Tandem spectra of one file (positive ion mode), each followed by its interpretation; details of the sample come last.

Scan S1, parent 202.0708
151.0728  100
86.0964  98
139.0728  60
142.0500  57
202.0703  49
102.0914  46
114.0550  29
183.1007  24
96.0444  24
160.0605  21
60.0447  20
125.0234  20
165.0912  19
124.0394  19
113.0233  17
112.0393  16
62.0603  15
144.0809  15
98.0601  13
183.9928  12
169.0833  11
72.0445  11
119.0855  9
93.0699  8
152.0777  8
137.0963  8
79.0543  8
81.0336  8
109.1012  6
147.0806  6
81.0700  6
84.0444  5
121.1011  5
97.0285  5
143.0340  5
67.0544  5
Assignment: Ion formula probably C8H12NO5+. Estimated probability 0.79. tR 0.4 min.
Candidates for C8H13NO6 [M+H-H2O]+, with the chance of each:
  CC(=O)NC1C(=O)OC(CO)C(O)C1O 0.18
  other 0.82
Peak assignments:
  60.0447 C2H6NO+
  62.0603 C2H8NO+
  67.0544 C5H7+
  72.0445 C3H6NO+
  79.0543 C6H7+
  81.0336 C5H5O+
  81.0700 C6H9+
  84.0444 C4H6NO+
  86.0964 C5H12N+
  93.0699 C7H9+
  96.0444 C5H6NO+
  97.0285 C5H5O2+
  98.0601 C5H8NO+
  102.0914 C5H12NO+ loss of C3O4
  112.0393 C5H6NO2+ loss of C3H6O3
  113.0233 C5H5O3+ loss of C3H7NO2
  114.0550 C5H8NO2+ loss of C3H4O3
  124.0394 C6H6NO2+ loss of C2H6O3
  125.0234 C6H5O3+ loss of C2H7NO2
  142.0500 C6H8NO3+ loss of C2H4O2
  143.0340 C6H7O4+ loss of C2H5NO
  160.0605 C6H10NO4+ loss of C2H2O
  202.0703 C8H12NO5+ (precursor)

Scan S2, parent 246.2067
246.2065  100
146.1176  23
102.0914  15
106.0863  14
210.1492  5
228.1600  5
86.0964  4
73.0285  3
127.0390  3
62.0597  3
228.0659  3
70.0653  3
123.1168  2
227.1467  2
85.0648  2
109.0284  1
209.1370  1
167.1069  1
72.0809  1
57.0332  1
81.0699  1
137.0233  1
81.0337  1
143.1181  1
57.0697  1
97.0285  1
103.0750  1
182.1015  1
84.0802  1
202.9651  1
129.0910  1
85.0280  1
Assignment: Ion formula probably C13H28NO3+. Estimated probability 0.81. tR 0.4 min.
Candidates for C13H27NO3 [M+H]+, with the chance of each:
  CC1(C)CC(O)CC(C)(C)N1CCOCCO (in silico) 0.07
  CC(C)(O)CON1C(C)(C)CC(O)CC1(C)C 0.04
  other 0.89
Peak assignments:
  57.0332 C3H5O+
  62.0597 C2H8NO+
  70.0653 C4H8N+
  72.0809 C4H10N+
  73.0285 C3H5O2+
  81.0699 C6H9+
  85.0648 C5H9O+
  86.0964 C5H12N+
  102.0914 C5H12NO+
  106.0863 C4H12NO2+
  123.1168 C9H15+
  146.1176 C7H16NO2+
  246.2065 C13H28NO3+ (precursor)

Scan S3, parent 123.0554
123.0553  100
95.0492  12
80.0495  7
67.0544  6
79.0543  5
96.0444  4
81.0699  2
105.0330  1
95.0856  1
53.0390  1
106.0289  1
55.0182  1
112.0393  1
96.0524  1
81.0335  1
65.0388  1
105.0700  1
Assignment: Composition C6H7N2O+; not identified further. tR 0.4 min.

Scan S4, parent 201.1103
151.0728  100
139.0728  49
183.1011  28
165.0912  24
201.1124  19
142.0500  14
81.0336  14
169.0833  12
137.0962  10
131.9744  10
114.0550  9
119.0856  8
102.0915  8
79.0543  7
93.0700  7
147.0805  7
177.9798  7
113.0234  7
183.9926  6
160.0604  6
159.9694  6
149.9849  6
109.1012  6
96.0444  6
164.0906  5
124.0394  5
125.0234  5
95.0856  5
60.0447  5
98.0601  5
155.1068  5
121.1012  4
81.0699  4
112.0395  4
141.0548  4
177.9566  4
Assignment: Ion formula probably C6H13N6O2+. This scan alone may not settle the call. Estimated probability 0.64. tR 0.4 min.
Candidates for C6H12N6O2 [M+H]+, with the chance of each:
  COCNc1nc(N)nc(NCO)n1 0.13
  other 0.87
Peak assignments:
  60.0447 C2H6NO+

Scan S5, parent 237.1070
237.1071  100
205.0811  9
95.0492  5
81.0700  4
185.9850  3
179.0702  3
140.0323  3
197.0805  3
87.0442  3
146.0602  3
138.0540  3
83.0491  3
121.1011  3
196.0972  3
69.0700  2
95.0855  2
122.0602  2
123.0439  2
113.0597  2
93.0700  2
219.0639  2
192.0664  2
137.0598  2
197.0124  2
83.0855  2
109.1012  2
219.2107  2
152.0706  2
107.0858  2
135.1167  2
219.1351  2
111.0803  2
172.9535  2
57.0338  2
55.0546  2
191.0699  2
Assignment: Losses from the precursor: CH4O to 205.0811. Small ions: 135.1167 C10H15+, 122.0602 C7H8NO+, 121.1011 C9H13+, 111.0803 C7H11O+, 109.1012 C8H13+, 107.0858 C8H11+, 95.0855 C7H11+, 95.0492 C6H7O+, 93.0700 C7H9+, 87.0442 C4H7O2+, 83.0855 C6H11+, 83.0491 C5H7O+, 81.0700 C6H9+, 69.0700 C5H9+, 57.0338 C3H5O+, 55.0546 C4H7+. No confident formula. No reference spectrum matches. tR 0.4 min.

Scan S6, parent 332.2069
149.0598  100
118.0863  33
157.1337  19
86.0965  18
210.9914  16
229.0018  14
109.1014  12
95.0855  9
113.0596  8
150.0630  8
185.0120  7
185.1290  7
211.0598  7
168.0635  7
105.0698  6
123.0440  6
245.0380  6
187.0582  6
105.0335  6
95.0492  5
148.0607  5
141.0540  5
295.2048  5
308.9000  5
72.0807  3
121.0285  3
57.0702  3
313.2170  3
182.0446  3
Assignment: Ion formula probably C16H30NO6+. This scan alone may not settle the call. Estimated probability 0.80. tR 0.5 min.
Peak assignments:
  86.0965 C5H12N+
  95.0492 C6H7O+
  95.0855 C7H11+
  105.0335 C7H5O+
  105.0698 C8H9+
  109.1014 C8H13+
  113.0596 C6H9O2+
  118.0863 C5H12NO2+
  123.0440 C7H7O2+
  141.0540 C7H9O3+
  148.0607 C5H10NO4+
  149.0598 C9H9O2+

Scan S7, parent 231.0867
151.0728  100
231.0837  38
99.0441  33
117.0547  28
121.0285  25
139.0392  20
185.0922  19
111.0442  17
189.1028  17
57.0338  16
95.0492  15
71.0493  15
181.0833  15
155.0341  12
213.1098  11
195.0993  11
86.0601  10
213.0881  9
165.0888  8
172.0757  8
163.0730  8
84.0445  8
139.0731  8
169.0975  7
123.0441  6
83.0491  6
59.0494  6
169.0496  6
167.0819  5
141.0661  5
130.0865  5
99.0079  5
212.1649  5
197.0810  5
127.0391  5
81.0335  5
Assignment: Ion formula probably C10H15O6+. tR 0.5 min.

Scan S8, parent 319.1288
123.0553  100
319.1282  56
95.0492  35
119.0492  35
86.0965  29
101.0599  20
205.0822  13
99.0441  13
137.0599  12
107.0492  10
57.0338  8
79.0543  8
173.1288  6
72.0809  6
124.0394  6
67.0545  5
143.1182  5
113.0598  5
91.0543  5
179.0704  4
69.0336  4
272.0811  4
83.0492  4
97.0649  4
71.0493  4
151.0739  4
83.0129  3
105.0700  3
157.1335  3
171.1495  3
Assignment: Ion formula probably C16H19N2O5+. Another ion of the same compound would help confirm this. Estimated probability 0.61. tR 0.5 min.
Peak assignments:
  57.0338 C3H5O+
  67.0545 C5H7+
  69.0336 C4H5O+
  72.0809 C4H10N+
  79.0543 C6H7+
  86.0965 C5H12N+
  91.0543 C7H7+
  95.0492 C6H7O+
  99.0441 C5H7O2+
  101.0599 C5H9O2+
  107.0492 C7H7O+
  113.0598 C6H9O2+
  119.0492 C8H7O+
  123.0553 C6H7N2O+
  124.0394 C6H6NO2+
  137.0599 C8H9O2+
  179.0704 C10H11O3+
  205.0822 C7H13N2O5+
  319.1282 C16H19N2O5+ (precursor)

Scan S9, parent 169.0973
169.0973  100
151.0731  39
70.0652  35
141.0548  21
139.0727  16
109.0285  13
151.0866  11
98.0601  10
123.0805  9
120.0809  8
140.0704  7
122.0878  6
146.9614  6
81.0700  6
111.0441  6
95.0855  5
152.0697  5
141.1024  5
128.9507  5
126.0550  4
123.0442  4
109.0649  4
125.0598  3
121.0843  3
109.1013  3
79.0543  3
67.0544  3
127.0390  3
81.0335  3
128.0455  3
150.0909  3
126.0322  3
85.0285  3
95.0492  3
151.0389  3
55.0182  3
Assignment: Ion formula probably C8H13N2O2+. tR 0.5 min.

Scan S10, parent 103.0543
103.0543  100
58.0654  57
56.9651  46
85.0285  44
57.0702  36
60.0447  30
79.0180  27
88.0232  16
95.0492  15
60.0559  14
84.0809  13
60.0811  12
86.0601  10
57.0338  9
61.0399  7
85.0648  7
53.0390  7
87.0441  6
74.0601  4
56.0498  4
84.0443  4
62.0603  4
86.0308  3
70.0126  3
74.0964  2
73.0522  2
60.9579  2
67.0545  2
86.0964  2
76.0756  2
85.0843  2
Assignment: No confident formula. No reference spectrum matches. tR 0.5 min.

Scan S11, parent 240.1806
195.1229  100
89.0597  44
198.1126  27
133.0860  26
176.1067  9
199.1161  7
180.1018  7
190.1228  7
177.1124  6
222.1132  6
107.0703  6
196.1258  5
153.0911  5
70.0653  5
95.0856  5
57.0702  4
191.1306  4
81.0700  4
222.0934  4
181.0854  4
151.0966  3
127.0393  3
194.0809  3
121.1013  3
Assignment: Likely formula C10H22O5 ([M+NH4]+, ion C10H26NO5+). This scan alone may not settle the call. Estimated probability 0.72. tR 0.5 min.
Candidates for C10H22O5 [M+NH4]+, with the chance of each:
  3,6,9,12-Tetraoxatetradecan-1-ol, CCOCCOCCOCCOCCO 0.14
  other 0.86
Peak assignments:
  57.0702 C4H9+
  89.0597 C4H9O2+
  95.0856 C7H11+
  107.0703 C4H11O3+
  177.1124 C8H17O4+ loss of C2H9NO
  195.1229 C8H19O5+ loss of C2H7N

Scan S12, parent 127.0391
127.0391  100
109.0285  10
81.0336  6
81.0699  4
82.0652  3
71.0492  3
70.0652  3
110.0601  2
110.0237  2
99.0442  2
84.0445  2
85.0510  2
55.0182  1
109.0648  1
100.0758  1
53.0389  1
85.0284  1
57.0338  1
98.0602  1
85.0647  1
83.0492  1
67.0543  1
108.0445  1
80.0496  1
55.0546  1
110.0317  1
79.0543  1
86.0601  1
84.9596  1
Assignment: Losses from the precursor: H2O to 109.0285, CO to 99.0442, CH2O2 to 81.0336, C2H2O3 to 53.0389. Small ions: 109.0285 C6H5O2+, 99.0442 C5H7O2+, 85.0284 C4H5O2+, 83.0492 C5H7O+, 81.0336 C5H5O+, 79.0543 C6H7+, 71.0492 C4H7O+, 67.0543 C5H7+, 57.0338 C3H5O+, 55.0546 C4H7+, 55.0182 C3H3O+, 53.0389 C4H5+. No confident formula. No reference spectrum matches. tR 0.5 min.

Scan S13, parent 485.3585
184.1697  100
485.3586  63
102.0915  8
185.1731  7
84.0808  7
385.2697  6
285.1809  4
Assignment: Ion formula probably C26H49N2O6+. Estimated probability 0.50. tR 0.5 min.
Candidates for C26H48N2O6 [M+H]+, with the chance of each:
  CC1(C)CC(O)CC(C)(C)N1CCOC(=O)CCC(=O)OCCN1C(C)(C)CC(O)CC1(C)C (in silico) 0.16
  other 0.84
Peak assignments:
  84.0808 C5H10N+
  102.0915 C5H12NO+
  184.1697 C11H22NO+
  385.2697 C20H37N2O5+
  485.3586 C26H49N2O6+ (precursor)

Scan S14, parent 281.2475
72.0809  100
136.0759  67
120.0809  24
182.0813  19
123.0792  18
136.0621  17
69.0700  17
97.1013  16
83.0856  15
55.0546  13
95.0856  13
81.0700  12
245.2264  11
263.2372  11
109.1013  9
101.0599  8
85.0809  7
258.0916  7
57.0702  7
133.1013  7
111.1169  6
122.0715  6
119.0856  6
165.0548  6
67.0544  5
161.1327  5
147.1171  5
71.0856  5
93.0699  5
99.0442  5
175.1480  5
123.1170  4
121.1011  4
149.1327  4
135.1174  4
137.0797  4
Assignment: Losses from the precursor: H2O to 263.2372, 2 H2O to 245.2264. Small ions: 111.1169 C8H15+, 109.1013 C8H13+, 101.0599 C5H9O2+, 97.1013 C7H13+, 95.0856 C7H11+, 83.0856 C6H11+, 81.0700 C6H9+, 72.0809 C4H10N+, 69.0700 C5H9+, 67.0544 C5H7+, 57.0702 C4H9+, 55.0546 C4H7+. No confident formula. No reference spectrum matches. tR 0.5 min.

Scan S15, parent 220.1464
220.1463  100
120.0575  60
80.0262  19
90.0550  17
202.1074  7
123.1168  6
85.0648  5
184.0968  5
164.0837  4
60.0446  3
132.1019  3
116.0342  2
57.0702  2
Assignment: Likely formula C11H22ClNO ([M+H]+, ion C11H23ClNO+). Class: Piperidines. Estimated probability 0.78. tR 0.5 min.
Candidates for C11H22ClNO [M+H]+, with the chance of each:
  CC1(C)CC(O)CC(C)(C)N1CCCl (in silico) 0.18
  other 0.82
Peak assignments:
  60.0446 C2H6NO+
  80.0262 C2H7ClN+
  85.0648 C5H9O+
  120.0575 C5H11ClN+
  123.1168 C9H15+ loss of C2H8ClNO
  164.0837 C7H15ClNO+ loss of C4H8
  220.1463 C11H23ClNO+ (precursor)

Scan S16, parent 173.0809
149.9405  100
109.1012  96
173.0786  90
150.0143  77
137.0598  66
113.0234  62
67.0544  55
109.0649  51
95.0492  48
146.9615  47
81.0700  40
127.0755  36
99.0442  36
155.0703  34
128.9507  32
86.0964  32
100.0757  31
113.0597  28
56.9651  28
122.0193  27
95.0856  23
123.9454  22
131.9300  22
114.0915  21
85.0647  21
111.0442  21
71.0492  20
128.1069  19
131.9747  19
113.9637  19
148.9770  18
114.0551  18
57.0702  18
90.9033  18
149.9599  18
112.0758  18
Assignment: Losses from the precursor: H2O to 155.0703, 2 H2O to 137.0598, CH2O2 to 127.0755, CH2O2 + H2O to 109.0649. Small ions: 155.0703 C8H11O3+, 127.0755 C7H11O2+, 114.0551 C5H8NO2+, 113.0597 C6H9O2+, 113.0234 C5H5O3+, 112.0758 C6H10NO+, 111.0442 C6H7O2+, 109.0649 C7H9O+, 100.0757 C5H10NO+, 99.0442 C5H7O2+, 95.0856 C7H11+, 95.0492 C6H7O+, 85.0647 C5H9O+, 81.0700 C6H9+, 71.0492 C4H7O+, 67.0544 C5H7+, 57.0702 C4H9+. No confident formula. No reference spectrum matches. tR 0.5 min.

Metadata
MS platform: Q Exactive
Method: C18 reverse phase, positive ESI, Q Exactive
Run type: pooled QC
Title: Chemical and Genetic Fungal Diversity
Keywords: LCMS, ALTERNARIA
Repository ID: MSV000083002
